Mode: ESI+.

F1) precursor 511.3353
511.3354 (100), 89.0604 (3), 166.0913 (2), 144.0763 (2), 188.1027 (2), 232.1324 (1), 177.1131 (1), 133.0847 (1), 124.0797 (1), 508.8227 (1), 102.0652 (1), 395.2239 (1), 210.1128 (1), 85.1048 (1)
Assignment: Fragments with one fitting formula: 102.0652 C3H8N3O+, 89.0604 C4H9O2+. Often a marker: 89.0604 (polyethylene glycol unit); isomers are possible. No formula scored well. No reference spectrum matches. Eluted at 398 s.

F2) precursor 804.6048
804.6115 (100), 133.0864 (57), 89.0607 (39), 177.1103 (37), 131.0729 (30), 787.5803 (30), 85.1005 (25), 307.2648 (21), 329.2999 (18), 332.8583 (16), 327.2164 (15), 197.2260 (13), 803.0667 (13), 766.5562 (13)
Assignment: Losses from the precursor: NH3 to 787.5803. Fragments with one fitting formula: 133.0864 C6H13O3+, 89.0607 C4H9O2+, 85.1005 C6H13+. Often a marker: 133.0864 (polyethylene glycol unit), 89.0607 (polyethylene glycol unit); isomers are possible. No formula scored well. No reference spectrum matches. Eluted at 381 s.

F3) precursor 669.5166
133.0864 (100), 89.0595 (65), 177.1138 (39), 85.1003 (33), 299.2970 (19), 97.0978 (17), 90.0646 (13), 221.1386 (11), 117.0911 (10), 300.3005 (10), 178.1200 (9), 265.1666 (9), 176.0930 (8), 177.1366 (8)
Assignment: Best ion formula, uncertain: C35H73O11+. Another ion of the same compound would help confirm this. Eluted at 407 s.
Peak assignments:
85.1003 C6H13+
89.0595 C4H9O2+
117.0911 C6H13O2+
133.0864 C6H13O3+
221.1386 C10H21O5+

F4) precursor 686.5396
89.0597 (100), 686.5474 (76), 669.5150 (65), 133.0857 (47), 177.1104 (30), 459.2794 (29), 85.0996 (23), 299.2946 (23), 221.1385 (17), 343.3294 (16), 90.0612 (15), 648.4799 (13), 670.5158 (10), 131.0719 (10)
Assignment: Losses from the precursor: NH3 to 669.5150. Fragments with one fitting formula: 89.0597 C4H9O2+. Often a marker: 89.0597 (polyethylene glycol unit); isomers are possible. No formula scored well. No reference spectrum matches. Eluted at 408 s.

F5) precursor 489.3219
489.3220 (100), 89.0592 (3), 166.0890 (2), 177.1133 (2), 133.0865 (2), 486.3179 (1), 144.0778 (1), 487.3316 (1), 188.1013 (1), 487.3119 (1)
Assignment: Fragments with one fitting formula: 133.0865 C6H13O3+, 89.0592 C4H9O2+. Often a marker: 133.0865 (polyethylene glycol unit), 89.0592 (polyethylene glycol unit); isomers are possible. No formula scored well. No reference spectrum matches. Eluted at 399 s.

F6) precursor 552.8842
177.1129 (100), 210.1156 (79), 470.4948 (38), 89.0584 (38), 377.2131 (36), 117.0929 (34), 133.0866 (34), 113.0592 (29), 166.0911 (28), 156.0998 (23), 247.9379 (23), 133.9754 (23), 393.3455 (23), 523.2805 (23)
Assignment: Fragments with one fitting formula: 133.0866 C6H13O3+. Often a marker: 133.0866 (polyethylene glycol unit); isomers are possible. No formula scored well. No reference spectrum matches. Eluted at 396 s.

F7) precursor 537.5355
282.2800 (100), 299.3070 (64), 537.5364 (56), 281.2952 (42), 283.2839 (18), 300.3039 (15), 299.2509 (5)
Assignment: [M+H]+ of C34H68N2O2; a weak lead is N-[2-(hexadecanoylamino)ethyl]hexadecanamide, CCCCCCCCCCCCCCCC(=O)NCCNC(=O)CCCCCCCCCCCCCCC or something close to it. Likely class: Fatty Acyls. Eluted at 447 s.
Peak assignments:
281.2952 C18H37N2+
282.2800 C18H36NO+
299.3070 C18H39N2O+
537.5364 C34H69N2O2+ (precursor)
Candidates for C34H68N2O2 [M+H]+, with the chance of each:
N-[2-(hexadecanoylamino)ethyl]hexadecanamide, CCCCCCCCCCCCCCCC(=O)NCCNC(=O)CCCCCCCCCCCCCCC 66%
something else 34%

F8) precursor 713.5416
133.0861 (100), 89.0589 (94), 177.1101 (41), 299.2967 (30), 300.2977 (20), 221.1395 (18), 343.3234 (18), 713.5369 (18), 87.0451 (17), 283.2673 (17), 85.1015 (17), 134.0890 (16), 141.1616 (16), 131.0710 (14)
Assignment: Best ion formula, uncertain: C37H77O12+. A better scan would help confirm this. Eluted at 406 s.
Peak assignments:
85.1015 C6H13+
89.0589 C4H9O2+
131.0710 C6H11O3+
133.0861 C6H13O3+
221.1395 C10H21O5+
713.5369 C37H77O12+ (precursor)
Candidates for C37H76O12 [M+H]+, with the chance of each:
CCCCCCCCCCCCCCCOCCOCCOCCOCCOCCOCCOCCOCCOCCOCCOCCO 17%
something else 83%

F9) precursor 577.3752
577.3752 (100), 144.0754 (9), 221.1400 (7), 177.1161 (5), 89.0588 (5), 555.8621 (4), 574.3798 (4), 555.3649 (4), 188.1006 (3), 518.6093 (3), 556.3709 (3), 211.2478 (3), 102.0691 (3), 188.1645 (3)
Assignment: Fragments with one fitting formula: 144.0754 C5H10N3O2+, 89.0588 C4H9O2+. Often a marker: 89.0588 (polyethylene glycol unit); isomers are possible. No formula scored well. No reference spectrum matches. Eluted at 395 s.

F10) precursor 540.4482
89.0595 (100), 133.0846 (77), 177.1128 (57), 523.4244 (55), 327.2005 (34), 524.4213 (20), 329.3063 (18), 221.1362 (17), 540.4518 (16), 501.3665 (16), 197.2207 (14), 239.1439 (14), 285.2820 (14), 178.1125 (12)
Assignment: Likely formula C28H58O8 ([M+NH4]+, ion C28H62NO8+). Eluted at 388 s.

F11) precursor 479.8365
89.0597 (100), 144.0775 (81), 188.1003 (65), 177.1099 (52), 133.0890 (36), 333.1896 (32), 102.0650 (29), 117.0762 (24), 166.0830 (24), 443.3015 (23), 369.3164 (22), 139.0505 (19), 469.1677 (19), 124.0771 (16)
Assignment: Fragments with one fitting formula: 102.0650 C3H8N3O+, 89.0597 C4H9O2+. Often a marker: 89.0597 (polyethylene glycol unit); isomers are possible. No formula scored well. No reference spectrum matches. Eluted at 377 s.

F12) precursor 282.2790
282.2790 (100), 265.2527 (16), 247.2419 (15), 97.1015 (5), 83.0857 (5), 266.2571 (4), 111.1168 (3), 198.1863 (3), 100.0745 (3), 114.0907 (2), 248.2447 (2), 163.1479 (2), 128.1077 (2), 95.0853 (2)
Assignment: A weak lead: FA 18:1 amide, C18H35NO, [M+H]+. Eluted at 382 s.
Peak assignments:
83.0857 C6H11+
95.0853 C7H11+
97.1015 C7H13+
100.0745 C5H10NO+
111.1168 C8H15+
114.0907 C6H12NO+
128.1077 C7H14NO+
198.1863 C12H24NO+
247.2419 C18H31+
265.2527 C18H33O+
282.2790 C18H36NO+ (precursor)

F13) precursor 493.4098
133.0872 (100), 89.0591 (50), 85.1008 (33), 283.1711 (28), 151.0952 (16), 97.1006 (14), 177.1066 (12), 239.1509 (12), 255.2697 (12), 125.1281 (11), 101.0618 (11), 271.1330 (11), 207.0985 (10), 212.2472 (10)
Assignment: Best ion formula, uncertain: C27H57O7+. Eluted at 414 s.

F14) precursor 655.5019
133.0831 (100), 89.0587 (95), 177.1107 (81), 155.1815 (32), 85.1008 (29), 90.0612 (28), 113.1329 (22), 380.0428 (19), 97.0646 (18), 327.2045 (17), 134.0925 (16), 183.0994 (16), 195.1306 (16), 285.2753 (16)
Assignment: Best ion formula, uncertain: C34H71O11+. Eluted at 385 s.

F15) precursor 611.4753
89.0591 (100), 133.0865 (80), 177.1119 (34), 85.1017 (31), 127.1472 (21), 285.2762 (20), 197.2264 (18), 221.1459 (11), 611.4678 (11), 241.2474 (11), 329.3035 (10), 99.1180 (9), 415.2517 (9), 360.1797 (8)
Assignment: [M+H]+ of C32H66O10; a weak lead is CCCCCCCCCCCCCCOCCOCCOCCOCCOCCOCCOCCOCCOCCO or something close to it. Likely class: Organooxygen compounds. Eluted at 386 s.
Peak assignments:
85.1017 C6H13+
89.0591 C4H9O2+
127.1472 C9H19+
133.0865 C6H13O3+
177.1119 C8H17O4+
197.2264 C14H29+
329.3035 C20H41O3+
415.2517 C18H39O10+
611.4678 C32H67O10+ (precursor)
Candidates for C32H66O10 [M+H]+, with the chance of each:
CCCCCCCCCCCCCCOCCOCCOCCOCCOCCOCCOCCOCCOCCO 65%
something else 35%

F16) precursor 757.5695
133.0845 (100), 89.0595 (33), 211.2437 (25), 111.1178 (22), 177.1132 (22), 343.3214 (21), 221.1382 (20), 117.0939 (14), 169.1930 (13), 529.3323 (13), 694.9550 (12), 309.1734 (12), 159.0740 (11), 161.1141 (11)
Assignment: Best ion formula, uncertain: C39H81O13+. A better scan would help confirm this. Eluted at 406 s.

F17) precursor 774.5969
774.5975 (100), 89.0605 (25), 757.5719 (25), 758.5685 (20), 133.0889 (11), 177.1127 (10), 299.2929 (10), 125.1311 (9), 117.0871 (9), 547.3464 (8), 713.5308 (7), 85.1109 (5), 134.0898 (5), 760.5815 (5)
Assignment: Best ion formula, uncertain: C39H84NO13+. A better scan would help confirm this. Eluted at 405 s.

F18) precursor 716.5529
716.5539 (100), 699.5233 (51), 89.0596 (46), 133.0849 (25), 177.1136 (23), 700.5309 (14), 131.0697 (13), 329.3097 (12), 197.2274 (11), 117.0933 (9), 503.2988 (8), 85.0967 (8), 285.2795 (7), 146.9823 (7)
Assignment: Best ion formula, uncertain: C36H78NO12+. Eluted at 383 s.
Peak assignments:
89.0596 C4H9O2+
131.0697 C6H11O3+
133.0849 C6H13O3+
177.1136 C11H15NO+•
197.2274 C14H29+
285.2795 C18H37O2+
699.5233 C36H75O12+
716.5539 C36H78NO12+ (precursor)

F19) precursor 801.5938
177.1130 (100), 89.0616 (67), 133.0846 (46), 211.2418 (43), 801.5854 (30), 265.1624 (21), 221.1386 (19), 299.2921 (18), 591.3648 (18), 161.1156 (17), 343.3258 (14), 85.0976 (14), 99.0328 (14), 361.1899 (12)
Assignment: Best ion formula, uncertain: C41H85O14+. Eluted at 404 s.
Peak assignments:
177.1130 C8H17O4+
211.2418 C15H31+
221.1386 C10H21O5+
265.1624 C12H25O6+
299.2921 C19H39O2+
Candidates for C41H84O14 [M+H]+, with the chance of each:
CCCCCCCCCCCCCCCOCCOCCOCCOCCOCCOCCOCCOCCOCCOCCOCCOCCOCCO 34%
something else 66%

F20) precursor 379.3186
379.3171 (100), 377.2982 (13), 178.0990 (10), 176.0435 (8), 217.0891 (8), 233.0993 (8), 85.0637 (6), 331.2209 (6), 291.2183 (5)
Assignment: Ion formula C22H44NaO3+; adduct and structure open. Another ion of the same compound would help confirm this. Eluted at 411 s.

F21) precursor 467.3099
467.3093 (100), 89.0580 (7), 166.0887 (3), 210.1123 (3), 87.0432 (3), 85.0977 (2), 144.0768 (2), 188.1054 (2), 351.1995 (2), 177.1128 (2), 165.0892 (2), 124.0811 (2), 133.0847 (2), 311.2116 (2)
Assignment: Fragments with one fitting formula: 87.0432 C4H7O2+. No formula scored well. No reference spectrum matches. Eluted at 400 s.

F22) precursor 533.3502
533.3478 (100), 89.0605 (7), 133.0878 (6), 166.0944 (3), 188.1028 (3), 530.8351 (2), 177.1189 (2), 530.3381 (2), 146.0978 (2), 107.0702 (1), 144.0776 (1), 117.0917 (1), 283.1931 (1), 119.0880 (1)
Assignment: Fragments with one fitting formula: 117.0917 C6H13O2+, 107.0702 C4H11O3+, 89.0605 C4H9O2+. Often a marker: 89.0605 (polyethylene glycol unit); isomers are possible. No formula scored well. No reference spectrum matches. Eluted at 396 s.

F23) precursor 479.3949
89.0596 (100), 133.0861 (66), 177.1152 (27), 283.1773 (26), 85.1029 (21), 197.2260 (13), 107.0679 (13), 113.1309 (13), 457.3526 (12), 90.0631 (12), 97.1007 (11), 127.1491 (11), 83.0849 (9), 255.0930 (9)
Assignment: Likely formula C26H54O7 ([M+H]+, ion C26H55O7+). A better scan would help confirm this. Eluted at 389 s.
Peak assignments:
83.0849 C6H11+
97.1007 C7H13+
197.2260 C14H29+
Candidates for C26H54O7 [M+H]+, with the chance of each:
3,6,9,12,15,18-Hexaoxadotriacontan-1-ol, CCCCCCCCCCCCCCOCCOCCOCCOCCOCCOCCO 31%
CCCCCCCCCCCCCCOCOCCCOCCOCCOCCOCCO 6%
CCCCCCCCCCOCCOCCOCCOCCOCCOCCCCCCO 5%
CCCCCCCCOCCOCCOCCOCCOCCOCCOCCCCCC 3%
CCCCCCCCCCOCCOCCOCCOCCOCCOCCOCCCC 3%
something else 52%

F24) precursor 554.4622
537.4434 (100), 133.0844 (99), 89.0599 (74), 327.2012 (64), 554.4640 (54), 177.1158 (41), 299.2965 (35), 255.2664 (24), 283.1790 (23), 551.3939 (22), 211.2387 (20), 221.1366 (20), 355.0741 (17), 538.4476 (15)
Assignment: Ion formula C29H64NO8+; adduct and structure open. A better scan would help confirm this. Eluted at 413 s.

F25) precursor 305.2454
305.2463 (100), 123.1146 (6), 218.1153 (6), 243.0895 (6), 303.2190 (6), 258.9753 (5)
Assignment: Best ion formula, uncertain: C18H34NaO2+. Eluted at 423 s.

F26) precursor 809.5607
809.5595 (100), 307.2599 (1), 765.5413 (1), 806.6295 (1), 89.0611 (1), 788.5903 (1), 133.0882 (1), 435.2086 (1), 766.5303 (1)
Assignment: Best ion formula, uncertain: C40H82NaO14+. Another ion of the same compound would help confirm this. Eluted at 381 s.

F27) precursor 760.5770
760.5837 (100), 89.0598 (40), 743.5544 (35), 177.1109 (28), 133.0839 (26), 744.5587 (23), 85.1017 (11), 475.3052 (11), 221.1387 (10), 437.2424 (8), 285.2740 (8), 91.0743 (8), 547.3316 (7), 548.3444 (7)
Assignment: Fragments with one fitting formula: 91.0743 C4H11O2+, 89.0598 C4H9O2+, 85.1017 C6H13+. Often a marker: 89.0598 (polyethylene glycol unit); isomers are possible. No formula scored well. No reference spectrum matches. Eluted at 381 s.

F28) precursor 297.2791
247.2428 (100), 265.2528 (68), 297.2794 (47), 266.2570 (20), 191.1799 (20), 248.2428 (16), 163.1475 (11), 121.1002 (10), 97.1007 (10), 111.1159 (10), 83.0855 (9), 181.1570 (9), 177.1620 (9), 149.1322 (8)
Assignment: Likely the lipid FA 18:1 methyl ester (C19H36O2, [M+H]+). Eluted at 393 s.
Peak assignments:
83.0855 C6H11+
97.1007 C7H13+
111.1159 C8H15+
121.1002 C9H13+
149.1322 C11H17+
163.1475 C12H19+
247.2428 C18H31+
265.2528 C18H33O+
297.2794 C19H37O2+ (precursor)

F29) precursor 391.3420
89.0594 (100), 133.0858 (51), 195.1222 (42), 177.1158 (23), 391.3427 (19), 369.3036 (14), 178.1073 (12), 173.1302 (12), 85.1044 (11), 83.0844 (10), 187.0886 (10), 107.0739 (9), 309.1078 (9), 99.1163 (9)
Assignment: Likely formula C22H46O5 ([M+H]+, ion C22H47O5+). Likely class: Organooxygen compounds. A better scan would help confirm this. Eluted at 392 s.
Peak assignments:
83.0844 C6H11+
99.1163 C7H15+
195.1222 C8H19O5+
391.3427 C22H47O5+ (precursor)
Candidates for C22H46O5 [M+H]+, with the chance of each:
2-[2-[2-(2-tetradecoxyethoxy)ethoxy]ethoxy]ethanol, CCCCCCCCCCCCCCOCCOCCOCCOCCO 43%
something else 57%
